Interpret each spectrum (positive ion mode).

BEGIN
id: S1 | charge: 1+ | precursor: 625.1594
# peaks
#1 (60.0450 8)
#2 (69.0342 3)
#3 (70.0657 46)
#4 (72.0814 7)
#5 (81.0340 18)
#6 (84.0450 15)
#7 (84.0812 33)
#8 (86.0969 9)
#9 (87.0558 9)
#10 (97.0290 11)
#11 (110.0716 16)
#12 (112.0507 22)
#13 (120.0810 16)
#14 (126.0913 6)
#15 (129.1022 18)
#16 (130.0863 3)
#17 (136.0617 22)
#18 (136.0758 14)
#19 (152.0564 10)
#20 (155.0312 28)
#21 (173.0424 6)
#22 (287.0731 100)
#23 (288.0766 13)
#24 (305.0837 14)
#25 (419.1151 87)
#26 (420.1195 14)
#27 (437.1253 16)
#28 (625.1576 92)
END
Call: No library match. Formula: undetermined. Small ions: 120.0810 C8H10N+, 112.0507 C4H6N3O+, 110.0716 C5H8N3+, 97.0290 C5H5O2+, 87.0558 C3H7N2O+, 86.0969 C5H12N+, 84.0812 C5H10N+, 84.0450 C4H6NO+, 81.0340 C5H5O+, 72.0814 C4H10N+, 70.0657 C4H8N+, 60.0450 C2H6NO+. Observed at 31 s.

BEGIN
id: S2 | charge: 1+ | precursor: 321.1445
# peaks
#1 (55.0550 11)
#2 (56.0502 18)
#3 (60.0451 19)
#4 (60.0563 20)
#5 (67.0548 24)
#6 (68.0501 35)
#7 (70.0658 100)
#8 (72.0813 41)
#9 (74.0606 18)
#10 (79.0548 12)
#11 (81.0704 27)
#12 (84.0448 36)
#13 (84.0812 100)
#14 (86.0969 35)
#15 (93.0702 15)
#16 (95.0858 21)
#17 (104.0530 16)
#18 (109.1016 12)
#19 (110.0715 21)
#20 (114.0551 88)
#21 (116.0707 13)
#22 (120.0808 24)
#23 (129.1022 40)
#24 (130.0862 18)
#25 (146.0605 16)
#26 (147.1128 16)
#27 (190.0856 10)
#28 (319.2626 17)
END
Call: Ion formula probably C16H21N2O5+. (p = 0.54). Observed at 38 s.
Peaks:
147.1128 C6H15N2O2+
146.0605 C9H8NO+
130.0862 C6H12NO2+
129.1022 C6H13N2O+
120.0808 C8H10N+
116.0707 C5H10NO2+
114.0551 C5H8NO2+
109.1016 C8H13+
95.0858 C7H11+
93.0702 C7H9+
86.0969 C5H12N+
84.0812 C5H10N+
84.0448 C4H6NO+
81.0704 C6H9+
79.0548 C6H7+
74.0606 C3H8NO+
72.0813 C4H10N+
70.0658 C4H8N+
68.0501 C4H6N+
67.0548 C5H7+
60.0451 C2H6NO+
56.0502 C3H6N+
55.0550 C4H7+

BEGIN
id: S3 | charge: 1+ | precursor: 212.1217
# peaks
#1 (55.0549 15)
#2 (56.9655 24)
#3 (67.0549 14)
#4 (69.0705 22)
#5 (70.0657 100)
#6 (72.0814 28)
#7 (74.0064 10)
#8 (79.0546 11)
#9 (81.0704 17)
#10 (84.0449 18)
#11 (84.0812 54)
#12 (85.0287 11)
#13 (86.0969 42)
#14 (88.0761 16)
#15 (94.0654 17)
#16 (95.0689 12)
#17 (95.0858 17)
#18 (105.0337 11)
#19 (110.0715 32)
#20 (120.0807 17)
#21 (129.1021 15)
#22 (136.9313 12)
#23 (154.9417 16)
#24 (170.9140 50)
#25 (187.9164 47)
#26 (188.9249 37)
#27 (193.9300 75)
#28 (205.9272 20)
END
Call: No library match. Formula: undetermined. Small ions: 120.0807 C8H10N+, 110.0715 C5H8N3+, 95.0858 C7H11+, 94.0654 C6H8N+, 86.0969 C5H12N+, 84.0812 C5H10N+, 81.0704 C6H9+, 79.0546 C6H7+, 72.0814 C4H10N+, 70.0657 C4H8N+, 69.0705 C5H9+, 67.0549 C5H7+, 55.0549 C4H7+. Observed at 43 s.

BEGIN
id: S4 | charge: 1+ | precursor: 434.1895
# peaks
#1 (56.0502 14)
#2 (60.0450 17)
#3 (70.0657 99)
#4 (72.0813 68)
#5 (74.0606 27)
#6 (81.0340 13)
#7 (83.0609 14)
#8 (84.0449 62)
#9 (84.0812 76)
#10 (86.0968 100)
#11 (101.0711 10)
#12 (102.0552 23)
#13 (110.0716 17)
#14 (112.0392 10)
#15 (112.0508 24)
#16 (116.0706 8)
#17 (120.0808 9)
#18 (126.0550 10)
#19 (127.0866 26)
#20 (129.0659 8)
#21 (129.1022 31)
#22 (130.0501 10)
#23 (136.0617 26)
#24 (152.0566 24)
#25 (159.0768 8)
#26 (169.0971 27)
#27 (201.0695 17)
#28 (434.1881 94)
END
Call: C17H32N5O4S2+; most likely C17H31N5O4S2 as [M+H]+. No structure assigned. This scan alone may not settle the call. (p = 0.73). Observed at 47 s.
Peaks:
434.1881 C17H32N5O4S2+ (precursor)
169.0971 C8H13N2O2+
159.0768 C6H11N2O3+
130.0501 C5H8NO3+
129.1022 C6H13N2O+
129.0659 C5H9N2O2+
127.0866 C6H11N2O+
126.0550 C6H8NO2+
120.0808 C8H10N+
116.0706 C5H10NO2+
112.0508 C4H6N3O+
112.0392 C5H6NO2+
110.0716 C5H8N3+
102.0552 C4H8NO2+
101.0711 C4H9N2O+
86.0968 C5H12N+
84.0812 C5H10N+
84.0449 C4H6NO+
83.0609 C4H7N2+
81.0340 C5H5O+
74.0606 C3H8NO+
72.0813 C4H10N+
70.0657 C4H8N+
60.0450 C2H6NO+
56.0502 C3H6N+

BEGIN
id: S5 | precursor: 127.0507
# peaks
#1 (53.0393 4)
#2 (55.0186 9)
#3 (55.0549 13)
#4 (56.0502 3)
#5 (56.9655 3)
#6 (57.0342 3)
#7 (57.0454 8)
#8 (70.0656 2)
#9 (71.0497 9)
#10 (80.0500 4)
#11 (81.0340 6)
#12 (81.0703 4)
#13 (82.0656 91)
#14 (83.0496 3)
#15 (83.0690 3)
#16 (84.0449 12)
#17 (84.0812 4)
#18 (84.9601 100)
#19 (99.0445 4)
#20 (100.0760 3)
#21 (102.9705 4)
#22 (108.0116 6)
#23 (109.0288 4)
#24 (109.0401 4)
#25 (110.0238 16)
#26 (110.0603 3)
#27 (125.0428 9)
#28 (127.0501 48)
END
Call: C5H7N2O2+; most likely C5H6N2O2 as [M+H]+. No structure assigned. Some main peaks are unassigned, so the spectrum may be mixed. Observed at 106 s.

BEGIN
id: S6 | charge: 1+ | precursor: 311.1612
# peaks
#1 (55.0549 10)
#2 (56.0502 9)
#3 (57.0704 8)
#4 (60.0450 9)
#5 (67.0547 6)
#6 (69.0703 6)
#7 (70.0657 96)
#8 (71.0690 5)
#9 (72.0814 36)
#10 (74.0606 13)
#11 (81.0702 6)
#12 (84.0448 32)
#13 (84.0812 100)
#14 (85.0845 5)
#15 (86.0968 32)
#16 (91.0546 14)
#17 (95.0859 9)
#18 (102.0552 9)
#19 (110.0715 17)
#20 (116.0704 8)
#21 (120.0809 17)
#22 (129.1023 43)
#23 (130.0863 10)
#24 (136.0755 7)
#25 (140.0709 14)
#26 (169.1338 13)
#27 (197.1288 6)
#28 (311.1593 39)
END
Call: Ion formula probably C15H23N2O5+. The call may need more than this one scan. (p = 0.55). Observed at 113 s.
Peaks:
311.1593 C15H23N2O5+ (precursor)
197.1288 C10H17N2O2+
169.1338 C9H17N2O+
140.0709 C7H10NO2+
136.0755 C8H10NO+
130.0863 C6H12NO2+
129.1023 C6H13N2O+
120.0809 C8H10N+
116.0704 C5H10NO2+
102.0552 C4H8NO2+
95.0859 C7H11+
91.0546 C7H7+
86.0968 C5H12N+
84.0812 C5H10N+
84.0448 C4H6NO+
81.0702 C6H9+
74.0606 C3H8NO+
72.0814 C4H10N+
70.0657 C4H8N+
69.0703 C5H9+
67.0547 C5H7+
60.0450 C2H6NO+
57.0704 C4H9+
56.0502 C3H6N+
55.0549 C4H7+

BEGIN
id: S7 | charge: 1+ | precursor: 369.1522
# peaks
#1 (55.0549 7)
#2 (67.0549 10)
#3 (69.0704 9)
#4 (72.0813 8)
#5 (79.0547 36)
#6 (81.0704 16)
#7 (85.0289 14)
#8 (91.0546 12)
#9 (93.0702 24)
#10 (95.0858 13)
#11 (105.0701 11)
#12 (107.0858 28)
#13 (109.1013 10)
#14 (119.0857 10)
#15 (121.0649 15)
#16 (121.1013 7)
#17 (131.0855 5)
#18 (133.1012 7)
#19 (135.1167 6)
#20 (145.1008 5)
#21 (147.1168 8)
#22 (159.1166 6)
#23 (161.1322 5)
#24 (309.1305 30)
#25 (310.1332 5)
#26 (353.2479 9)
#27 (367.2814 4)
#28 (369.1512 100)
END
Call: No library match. Formula: undetermined. Losses from the precursor: C2H4O2 to 309.1305. Small ions: 161.1322 C12H17+, 159.1166 C12H15+, 147.1168 C11H15+, 145.1008 C11H13+, 135.1167 C10H15+, 133.1012 C10H13+, 131.0855 C10H11+, 121.1013 C9H13+, 119.0857 C9H11+, 109.1013 C8H13+, 107.0858 C8H11+, 105.0701 C8H9+, 95.0858 C7H11+, 93.0702 C7H9+, 91.0546 C7H7+, 85.0289 C4H5O2+, 81.0704 C6H9+, 79.0547 C6H7+, 72.0813 C4H10N+, 69.0704 C5H9+, 67.0549 C5H7+, 55.0549 C4H7+. Observed at 162 s.

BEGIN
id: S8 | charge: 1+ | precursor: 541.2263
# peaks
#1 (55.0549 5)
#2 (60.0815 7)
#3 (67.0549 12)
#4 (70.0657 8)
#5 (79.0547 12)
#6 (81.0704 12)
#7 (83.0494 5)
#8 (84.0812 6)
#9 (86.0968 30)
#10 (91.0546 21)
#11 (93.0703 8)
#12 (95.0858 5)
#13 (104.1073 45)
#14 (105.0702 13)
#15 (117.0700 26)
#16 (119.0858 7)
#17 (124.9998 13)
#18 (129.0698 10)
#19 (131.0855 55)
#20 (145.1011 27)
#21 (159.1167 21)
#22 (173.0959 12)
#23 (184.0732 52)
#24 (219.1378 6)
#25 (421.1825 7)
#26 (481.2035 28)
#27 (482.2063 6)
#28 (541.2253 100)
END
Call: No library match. Formula: undetermined. Small ions: 159.1167 C12H15+, 145.1011 C11H13+, 131.0855 C10H11+, 129.0698 C10H9+, 119.0858 C9H11+, 117.0700 C9H9+, 105.0702 C8H9+, 104.1073 C5H14NO+, 95.0858 C7H11+, 93.0703 C7H9+, 91.0546 C7H7+, 86.0968 C5H12N+, 84.0812 C5H10N+, 83.0494 C5H7O+, 81.0704 C6H9+, 79.0547 C6H7+, 70.0657 C4H8N+, 67.0549 C5H7+, 60.0815 C3H10N+, 55.0549 C4H7+. Observed at 168 s.

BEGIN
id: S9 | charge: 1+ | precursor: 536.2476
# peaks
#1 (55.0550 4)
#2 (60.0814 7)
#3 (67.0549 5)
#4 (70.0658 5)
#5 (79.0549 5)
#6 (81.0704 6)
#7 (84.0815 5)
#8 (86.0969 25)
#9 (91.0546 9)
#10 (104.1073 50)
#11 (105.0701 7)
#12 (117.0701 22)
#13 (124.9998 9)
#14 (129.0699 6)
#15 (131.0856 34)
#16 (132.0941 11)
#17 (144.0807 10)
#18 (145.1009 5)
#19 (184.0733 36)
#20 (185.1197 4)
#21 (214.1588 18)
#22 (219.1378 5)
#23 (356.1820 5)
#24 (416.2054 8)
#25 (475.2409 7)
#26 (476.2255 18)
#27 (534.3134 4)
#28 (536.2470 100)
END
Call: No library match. Candidate ion formulas, none certain: C25H39NNaO10+, score 0.20. Losses from the precursor: C2H4O2 to 476.2255. Small ions: 145.1009 C11H13+, 144.0807 C10H10N+, 131.0856 C10H11+, 129.0699 C10H9+, 117.0701 C9H9+, 105.0701 C8H9+, 104.1073 C5H14NO+, 91.0546 C7H7+, 86.0969 C5H12N+, 84.0815 C5H10N+, 81.0704 C6H9+, 79.0549 C6H7+, 70.0658 C4H8N+, 67.0549 C5H7+, 60.0814 C3H10N+, 55.0550 C4H7+. Observed at 170 s.

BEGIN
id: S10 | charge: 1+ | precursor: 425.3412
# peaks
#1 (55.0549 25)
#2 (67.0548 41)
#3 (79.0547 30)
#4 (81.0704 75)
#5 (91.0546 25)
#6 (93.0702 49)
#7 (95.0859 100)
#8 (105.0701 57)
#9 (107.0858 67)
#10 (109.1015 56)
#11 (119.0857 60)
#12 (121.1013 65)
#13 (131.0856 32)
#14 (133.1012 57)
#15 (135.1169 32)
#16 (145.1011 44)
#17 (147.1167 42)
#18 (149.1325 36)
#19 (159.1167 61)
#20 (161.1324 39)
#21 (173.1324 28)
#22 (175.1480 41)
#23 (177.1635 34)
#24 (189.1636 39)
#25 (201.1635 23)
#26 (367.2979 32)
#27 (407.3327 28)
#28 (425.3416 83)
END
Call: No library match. Formula: undetermined. Losses from the precursor: H2O to 407.3327. Small ions: 173.1324 C13H17+, 161.1324 C12H17+, 159.1167 C12H15+, 149.1325 C11H17+, 147.1167 C11H15+, 145.1011 C11H13+, 135.1169 C10H15+, 133.1012 C10H13+, 131.0856 C10H11+, 121.1013 C9H13+, 119.0857 C9H11+, 109.1015 C8H13+, 107.0858 C8H11+, 105.0701 C8H9+, 95.0859 C7H11+, 93.0702 C7H9+, 91.0546 C7H7+, 81.0704 C6H9+, 79.0547 C6H7+, 67.0548 C5H7+, 55.0549 C4H7+. Observed at 172 s.

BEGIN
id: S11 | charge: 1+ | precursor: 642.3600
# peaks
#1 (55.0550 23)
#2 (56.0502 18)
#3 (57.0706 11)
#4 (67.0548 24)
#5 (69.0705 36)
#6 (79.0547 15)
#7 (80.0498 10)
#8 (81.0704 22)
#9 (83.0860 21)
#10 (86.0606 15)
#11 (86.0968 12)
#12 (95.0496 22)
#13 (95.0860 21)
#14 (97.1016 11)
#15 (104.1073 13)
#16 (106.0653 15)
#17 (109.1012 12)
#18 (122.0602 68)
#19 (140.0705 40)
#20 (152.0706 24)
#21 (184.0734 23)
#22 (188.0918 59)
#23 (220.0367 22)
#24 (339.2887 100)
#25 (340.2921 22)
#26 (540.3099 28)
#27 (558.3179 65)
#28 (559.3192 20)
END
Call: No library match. Candidate ion formulas, none certain: C43H48NO4+, score 0.09. Small ions: 109.1012 C8H13+, 106.0653 C7H8N+, 104.1073 C5H14NO+, 97.1016 C7H13+, 95.0860 C7H11+, 95.0496 C6H7O+, 86.0968 C5H12N+, 86.0606 C4H8NO+, 83.0860 C6H11+, 81.0704 C6H9+, 80.0498 C5H6N+, 79.0547 C6H7+, 69.0705 C5H9+, 67.0548 C5H7+, 57.0706 C4H9+, 56.0502 C3H6N+, 55.0550 C4H7+. Observed at 177 s.

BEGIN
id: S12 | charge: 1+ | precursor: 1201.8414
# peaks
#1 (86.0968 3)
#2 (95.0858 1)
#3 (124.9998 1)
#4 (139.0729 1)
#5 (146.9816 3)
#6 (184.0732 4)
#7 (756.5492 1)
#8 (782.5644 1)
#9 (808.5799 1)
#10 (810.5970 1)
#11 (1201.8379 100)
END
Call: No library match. Formula: undetermined. Small ions: 95.0858 C7H11+, 86.0968 C5H12N+. Observed at 202 s.

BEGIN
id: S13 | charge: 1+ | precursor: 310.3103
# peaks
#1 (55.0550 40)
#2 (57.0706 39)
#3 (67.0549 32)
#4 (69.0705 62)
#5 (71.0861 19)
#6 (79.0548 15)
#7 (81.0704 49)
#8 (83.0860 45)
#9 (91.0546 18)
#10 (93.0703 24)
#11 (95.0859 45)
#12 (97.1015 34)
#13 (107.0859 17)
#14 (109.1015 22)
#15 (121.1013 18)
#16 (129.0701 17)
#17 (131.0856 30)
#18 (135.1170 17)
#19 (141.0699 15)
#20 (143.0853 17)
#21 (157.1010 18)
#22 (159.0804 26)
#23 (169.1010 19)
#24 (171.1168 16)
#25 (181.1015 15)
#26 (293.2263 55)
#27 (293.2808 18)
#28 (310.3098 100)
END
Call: Ion formula probably C20H40NO+. Possibly formed in the source. (p = 0.55). Observed at 206 s.
Peaks:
310.3098 C20H40NO+ (precursor)
135.1170 C10H15+
121.1013 C9H13+
109.1015 C8H13+
107.0859 C8H11+
97.1015 C7H13+
95.0859 C7H11+
93.0703 C7H9+
91.0546 C7H7+
83.0860 C6H11+
81.0704 C6H9+
79.0548 C6H7+
71.0861 C5H11+
69.0705 C5H9+
67.0549 C5H7+
57.0706 C4H9+
55.0550 C4H7+

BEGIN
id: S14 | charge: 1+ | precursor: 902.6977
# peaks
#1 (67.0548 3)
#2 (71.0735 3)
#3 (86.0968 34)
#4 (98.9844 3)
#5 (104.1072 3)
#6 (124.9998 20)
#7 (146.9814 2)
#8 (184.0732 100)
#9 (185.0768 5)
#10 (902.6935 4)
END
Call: Ion formula probably C52H98NNaO7P+. Another ion of the same compound would help confirm this. (p = 0.89). Observed at 274 s.
Peaks:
902.6935 C52H98NNaO7P+ (precursor)
86.0968 C5H12N+

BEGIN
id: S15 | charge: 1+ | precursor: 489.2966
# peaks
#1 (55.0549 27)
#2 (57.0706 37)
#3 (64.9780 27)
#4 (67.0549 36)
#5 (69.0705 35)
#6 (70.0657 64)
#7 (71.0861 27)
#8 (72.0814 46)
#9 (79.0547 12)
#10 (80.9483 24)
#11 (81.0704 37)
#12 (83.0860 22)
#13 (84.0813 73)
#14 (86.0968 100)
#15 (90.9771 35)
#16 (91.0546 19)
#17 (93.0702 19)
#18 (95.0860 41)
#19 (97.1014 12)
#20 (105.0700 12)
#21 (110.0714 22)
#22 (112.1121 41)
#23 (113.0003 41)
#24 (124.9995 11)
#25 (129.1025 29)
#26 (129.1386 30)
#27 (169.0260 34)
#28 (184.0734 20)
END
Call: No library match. Formula: undetermined. Small ions: 129.1386 C7H17N2+, 112.1121 C7H14N+, 110.0714 C5H8N3+, 105.0700 C8H9+, 97.1014 C7H13+, 95.0860 C7H11+, 93.0702 C7H9+, 91.0546 C7H7+, 86.0968 C5H12N+, 84.0813 C5H10N+, 83.0860 C6H11+, 81.0704 C6H9+, 79.0547 C6H7+, 72.0814 C4H10N+, 71.0861 C5H11+, 70.0657 C4H8N+, 69.0705 C5H9+, 67.0549 C5H7+, 57.0706 C4H9+, 55.0549 C4H7+. Observed at 346 s.

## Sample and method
Organism or sample type: Mus musculus
Instrument: Q Exactive Plus
Preparation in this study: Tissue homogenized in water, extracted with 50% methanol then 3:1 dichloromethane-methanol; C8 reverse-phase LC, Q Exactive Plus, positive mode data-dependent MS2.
Treatment: vehicle
Health: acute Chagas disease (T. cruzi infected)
Material: large intestine tissue
Time: 10 days of treatment
Intestine segment position: A
Project: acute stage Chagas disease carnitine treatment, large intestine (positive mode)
